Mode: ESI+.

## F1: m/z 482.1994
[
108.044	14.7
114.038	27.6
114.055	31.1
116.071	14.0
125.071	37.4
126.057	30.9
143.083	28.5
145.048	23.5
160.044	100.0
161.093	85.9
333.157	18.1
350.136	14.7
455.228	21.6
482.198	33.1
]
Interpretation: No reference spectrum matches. No formula scored well. Low-mass fragments fit 116.071 C5H10NO2+, 114.055 C5H8NO2+. Observed at 2.5 min.

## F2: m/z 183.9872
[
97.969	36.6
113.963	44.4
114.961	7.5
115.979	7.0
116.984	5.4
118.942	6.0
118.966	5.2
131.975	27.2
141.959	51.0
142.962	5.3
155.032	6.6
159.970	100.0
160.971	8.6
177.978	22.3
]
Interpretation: Likely inorganic or metal-containing ion. Confidence 0.80. Observed at 0.4 min.

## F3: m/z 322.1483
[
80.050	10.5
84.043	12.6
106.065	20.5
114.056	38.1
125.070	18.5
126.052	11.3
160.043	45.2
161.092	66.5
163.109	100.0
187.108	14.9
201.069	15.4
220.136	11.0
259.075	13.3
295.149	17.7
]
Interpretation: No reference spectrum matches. No formula scored well. Low-mass fragments fit 114.056 C5H8NO2+, 80.050 C5H6N+. Observed at 0.3 min.

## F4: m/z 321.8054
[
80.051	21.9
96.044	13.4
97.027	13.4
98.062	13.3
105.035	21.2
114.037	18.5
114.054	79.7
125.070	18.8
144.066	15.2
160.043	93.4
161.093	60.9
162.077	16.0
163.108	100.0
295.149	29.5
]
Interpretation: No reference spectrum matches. No formula scored well. Low-mass fragments fit 98.062 C5H8NO+, 80.051 C5H6N+. Observed at 2.6 min.

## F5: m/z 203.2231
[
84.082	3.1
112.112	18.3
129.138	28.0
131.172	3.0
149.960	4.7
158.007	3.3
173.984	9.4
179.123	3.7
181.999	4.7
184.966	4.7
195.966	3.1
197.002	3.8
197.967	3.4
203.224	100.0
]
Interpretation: Tentatively Spermine, NCCCNCCCCNCCCN or a related isomer (C10H26N4, [M+H]+). Observed at 1.3 min.

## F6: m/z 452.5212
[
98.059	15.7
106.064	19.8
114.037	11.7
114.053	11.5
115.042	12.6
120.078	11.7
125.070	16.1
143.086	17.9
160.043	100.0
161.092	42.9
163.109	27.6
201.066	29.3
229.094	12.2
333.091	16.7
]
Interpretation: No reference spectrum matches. No formula scored well. Low-mass fragments fit 143.086 C11H11+. Observed at 3.0 min.

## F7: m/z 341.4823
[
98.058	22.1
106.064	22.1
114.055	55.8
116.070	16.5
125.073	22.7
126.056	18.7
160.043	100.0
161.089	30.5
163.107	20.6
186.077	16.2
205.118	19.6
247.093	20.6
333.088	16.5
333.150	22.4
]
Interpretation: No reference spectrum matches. No formula scored well. Low-mass fragments fit 116.070 C5H10NO2+. Observed at 2.4 min.

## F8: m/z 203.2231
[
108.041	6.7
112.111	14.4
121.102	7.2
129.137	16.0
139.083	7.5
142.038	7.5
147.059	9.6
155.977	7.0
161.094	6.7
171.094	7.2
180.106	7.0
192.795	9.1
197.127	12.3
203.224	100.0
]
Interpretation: Best ion formula, uncertain: C10H27N4+. Observed at 2.4 min.

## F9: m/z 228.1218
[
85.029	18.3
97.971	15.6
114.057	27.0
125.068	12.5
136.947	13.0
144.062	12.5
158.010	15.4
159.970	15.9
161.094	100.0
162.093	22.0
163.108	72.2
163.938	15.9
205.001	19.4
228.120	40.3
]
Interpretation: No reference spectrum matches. No formula scored well. Low-mass fragments fit 85.029 C4H5O2+. Observed at 0.3 min.

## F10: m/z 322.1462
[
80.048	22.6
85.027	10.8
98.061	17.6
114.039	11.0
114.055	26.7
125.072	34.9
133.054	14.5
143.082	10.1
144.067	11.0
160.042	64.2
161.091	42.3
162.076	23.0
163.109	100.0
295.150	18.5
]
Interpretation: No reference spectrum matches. No formula scored well. Low-mass fragments fit 98.061 C5H8NO+. Observed at 2.0 min.

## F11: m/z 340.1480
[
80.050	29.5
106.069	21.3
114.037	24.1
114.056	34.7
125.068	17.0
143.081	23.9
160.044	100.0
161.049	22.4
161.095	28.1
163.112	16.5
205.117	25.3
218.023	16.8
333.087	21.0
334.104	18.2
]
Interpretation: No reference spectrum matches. No formula scored well. Low-mass fragments fit 114.056 C5H8NO2+, 80.050 C5H6N+. Observed at 2.3 min.

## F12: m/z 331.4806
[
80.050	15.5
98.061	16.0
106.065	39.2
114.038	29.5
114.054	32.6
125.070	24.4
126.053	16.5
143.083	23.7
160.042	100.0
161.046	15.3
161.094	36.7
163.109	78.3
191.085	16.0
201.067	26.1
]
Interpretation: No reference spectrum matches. No formula scored well. Low-mass fragments fit 106.065 C7H8N+, 80.050 C5H6N+. Observed at 2.9 min.

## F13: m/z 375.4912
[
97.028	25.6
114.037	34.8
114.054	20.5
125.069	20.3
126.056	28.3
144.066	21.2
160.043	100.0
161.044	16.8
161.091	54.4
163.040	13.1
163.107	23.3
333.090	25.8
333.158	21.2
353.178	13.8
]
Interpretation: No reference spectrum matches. No formula scored well. Observed at 3.0 min.

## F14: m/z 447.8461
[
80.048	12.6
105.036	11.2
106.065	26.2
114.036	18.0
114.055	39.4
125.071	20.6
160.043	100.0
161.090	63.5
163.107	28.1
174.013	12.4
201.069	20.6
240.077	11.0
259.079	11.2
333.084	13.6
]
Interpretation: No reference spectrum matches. No formula scored well. Low-mass fragments fit 114.055 C5H8NO2+, 106.065 C7H8N+. Observed at 2.9 min.

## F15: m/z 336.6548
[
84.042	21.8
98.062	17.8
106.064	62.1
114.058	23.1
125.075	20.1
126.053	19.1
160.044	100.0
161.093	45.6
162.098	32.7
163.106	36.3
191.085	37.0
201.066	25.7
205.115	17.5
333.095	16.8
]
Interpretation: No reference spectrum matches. No formula scored well. Observed at 2.0 min.

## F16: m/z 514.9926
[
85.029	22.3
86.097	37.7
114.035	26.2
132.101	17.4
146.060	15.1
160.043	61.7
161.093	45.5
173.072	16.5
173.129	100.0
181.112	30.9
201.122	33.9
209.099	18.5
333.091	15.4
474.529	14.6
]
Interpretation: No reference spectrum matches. No formula scored well. Low-mass fragments fit 86.097 C5H12N+, 85.029 C4H5O2+. Commonly read as 86.097 (leucine or isoleucine immonium), though other structures fit. Observed at 3.1 min.

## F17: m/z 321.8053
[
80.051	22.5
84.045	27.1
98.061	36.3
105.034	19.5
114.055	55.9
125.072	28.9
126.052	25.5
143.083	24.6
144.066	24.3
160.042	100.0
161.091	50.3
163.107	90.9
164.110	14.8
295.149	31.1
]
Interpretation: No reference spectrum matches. No formula scored well. Low-mass fragments fit 114.055 C5H8NO2+, 84.045 C4H6NO+, 80.051 C5H6N+. Commonly read as 84.045 (glutamate or glutamine fragment), though other structures fit. Observed at 2.2 min.

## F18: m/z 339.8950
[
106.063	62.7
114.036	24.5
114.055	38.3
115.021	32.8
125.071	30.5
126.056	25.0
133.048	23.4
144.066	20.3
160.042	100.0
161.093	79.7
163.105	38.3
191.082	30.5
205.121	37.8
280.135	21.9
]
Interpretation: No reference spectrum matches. No formula scored well. Low-mass fragments fit 114.055 C5H8NO2+. Observed at 2.8 min.

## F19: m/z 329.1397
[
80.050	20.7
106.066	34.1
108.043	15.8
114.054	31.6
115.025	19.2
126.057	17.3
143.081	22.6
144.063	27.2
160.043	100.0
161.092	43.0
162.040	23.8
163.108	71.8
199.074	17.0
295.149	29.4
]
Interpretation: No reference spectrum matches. No formula scored well. Low-mass fragments fit 80.050 C5H6N+. Observed at 2.1 min.

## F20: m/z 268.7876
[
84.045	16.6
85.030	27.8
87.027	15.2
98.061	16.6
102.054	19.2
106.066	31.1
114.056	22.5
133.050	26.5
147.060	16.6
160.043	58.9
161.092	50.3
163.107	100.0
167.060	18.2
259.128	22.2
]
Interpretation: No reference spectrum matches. No formula scored well. Observed at 1.9 min.

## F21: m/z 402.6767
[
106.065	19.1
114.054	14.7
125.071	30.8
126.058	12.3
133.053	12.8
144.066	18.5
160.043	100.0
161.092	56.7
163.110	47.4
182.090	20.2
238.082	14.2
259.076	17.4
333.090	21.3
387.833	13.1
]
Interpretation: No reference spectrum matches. No formula scored well. Low-mass fragments fit 106.065 C7H8N+. Observed at 2.3 min.

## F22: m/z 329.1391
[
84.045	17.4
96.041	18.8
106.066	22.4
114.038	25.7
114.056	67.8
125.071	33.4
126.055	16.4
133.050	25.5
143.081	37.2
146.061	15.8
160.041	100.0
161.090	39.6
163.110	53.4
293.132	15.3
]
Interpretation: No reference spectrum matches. No formula scored well. Low-mass fragments fit 161.090 C6H13N2O3+, 114.056 C5H8NO2+, 106.066 C7H8N+, 84.045 C4H6NO+. Commonly read as 84.045 (glutamate or glutamine fragment), though other structures fit. Observed at 2.4 min.

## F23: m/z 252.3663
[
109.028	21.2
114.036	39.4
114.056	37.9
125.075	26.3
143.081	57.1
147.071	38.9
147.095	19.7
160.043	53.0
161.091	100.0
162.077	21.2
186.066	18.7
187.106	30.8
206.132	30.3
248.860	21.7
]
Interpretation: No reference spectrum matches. No formula scored well. Observed at 2.2 min.

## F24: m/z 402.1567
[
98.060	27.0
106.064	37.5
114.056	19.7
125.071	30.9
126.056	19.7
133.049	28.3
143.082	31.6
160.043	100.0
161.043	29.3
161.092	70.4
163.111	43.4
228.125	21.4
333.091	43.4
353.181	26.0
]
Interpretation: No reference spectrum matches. Candidate ion formulas, none certain: C20H25N3O4P+, score 0.44. Low-mass fragments fit 114.056 C5H8NO2+. Observed at 2.2 min.

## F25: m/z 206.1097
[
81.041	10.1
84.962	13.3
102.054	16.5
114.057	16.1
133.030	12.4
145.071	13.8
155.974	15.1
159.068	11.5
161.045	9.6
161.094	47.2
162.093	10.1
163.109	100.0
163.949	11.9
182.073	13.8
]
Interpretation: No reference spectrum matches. No formula scored well. Observed at 2.8 min.

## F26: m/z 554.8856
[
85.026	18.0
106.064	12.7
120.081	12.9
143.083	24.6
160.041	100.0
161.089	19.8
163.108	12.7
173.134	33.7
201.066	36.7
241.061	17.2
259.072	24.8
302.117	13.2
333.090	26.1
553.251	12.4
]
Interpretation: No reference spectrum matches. No formula scored well. Low-mass fragments fit 120.081 C8H10N+. Observed at 3.0 min.

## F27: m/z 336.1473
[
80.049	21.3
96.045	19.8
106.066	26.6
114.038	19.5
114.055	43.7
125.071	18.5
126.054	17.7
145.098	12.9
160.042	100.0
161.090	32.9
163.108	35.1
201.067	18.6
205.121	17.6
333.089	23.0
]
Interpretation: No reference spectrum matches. No formula scored well. Low-mass fragments fit 161.090 C6H13N2O3+, 114.055 C5H8NO2+. Observed at 3.1 min.

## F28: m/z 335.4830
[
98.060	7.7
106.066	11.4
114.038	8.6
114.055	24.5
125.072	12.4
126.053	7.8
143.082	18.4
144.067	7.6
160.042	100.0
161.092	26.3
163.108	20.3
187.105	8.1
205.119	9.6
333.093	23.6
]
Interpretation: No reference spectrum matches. No formula scored well. Low-mass fragments fit 114.055 C5H8NO2+, 106.066 C7H8N+. Observed at 3.1 min.

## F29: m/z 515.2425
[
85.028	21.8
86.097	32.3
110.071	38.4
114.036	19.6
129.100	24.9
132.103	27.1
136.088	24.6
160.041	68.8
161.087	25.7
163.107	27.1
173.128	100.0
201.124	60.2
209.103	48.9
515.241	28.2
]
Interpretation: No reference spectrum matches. No formula scored well. Low-mass fragments fit 132.103 C6H14NO2+, 86.097 C5H12N+. Commonly read as 86.097 (leucine or isoleucine immonium), though other structures fit. Observed at 3.1 min.

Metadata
Mass spectrometer: maXis
Study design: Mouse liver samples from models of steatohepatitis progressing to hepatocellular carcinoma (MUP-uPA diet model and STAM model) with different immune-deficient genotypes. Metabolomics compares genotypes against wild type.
Run type: blank
Data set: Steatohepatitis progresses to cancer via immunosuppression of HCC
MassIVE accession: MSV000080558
